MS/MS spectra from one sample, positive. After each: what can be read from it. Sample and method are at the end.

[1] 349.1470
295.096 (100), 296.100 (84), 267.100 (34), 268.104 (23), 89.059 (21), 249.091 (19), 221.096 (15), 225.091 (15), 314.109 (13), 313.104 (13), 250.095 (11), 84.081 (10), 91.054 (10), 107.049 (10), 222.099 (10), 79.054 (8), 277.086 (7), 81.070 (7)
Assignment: Likely formula C18H18O6 ([M+NH4]+, ion C18H22NO6+). What was isolated is the M+1 isotope of that ion. (p = 0.92). RT = 271 s

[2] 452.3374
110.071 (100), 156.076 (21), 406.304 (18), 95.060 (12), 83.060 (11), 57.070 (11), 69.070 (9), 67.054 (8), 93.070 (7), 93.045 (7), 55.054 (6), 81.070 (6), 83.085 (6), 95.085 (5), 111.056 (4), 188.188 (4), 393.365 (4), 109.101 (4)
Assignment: The ion is C26H46NO5+. A better scan would help confirm this. Some main peaks are unassigned, so the spectrum may be mixed. RT = 315 s

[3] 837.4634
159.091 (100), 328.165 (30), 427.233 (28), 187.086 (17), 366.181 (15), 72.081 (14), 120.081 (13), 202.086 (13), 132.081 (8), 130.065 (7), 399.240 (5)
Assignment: Small ions: 159.091 C10H11N2+, 132.081 C9H10N+, 130.065 C9H8N+, 120.081 C8H10N+, 72.081 C4H10N+. No formula scored well. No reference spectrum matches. RT = 384 s

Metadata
Species: Mus musculus
Mass spectrometer: Q Exactive
Study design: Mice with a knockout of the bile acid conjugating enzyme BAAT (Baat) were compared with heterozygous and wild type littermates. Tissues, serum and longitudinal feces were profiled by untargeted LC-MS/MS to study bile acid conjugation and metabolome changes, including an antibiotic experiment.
Material: feces
Extract: 70% methanol
Genotype: Baat knockout
Study: BAAT knockout mouse metabolome
Repository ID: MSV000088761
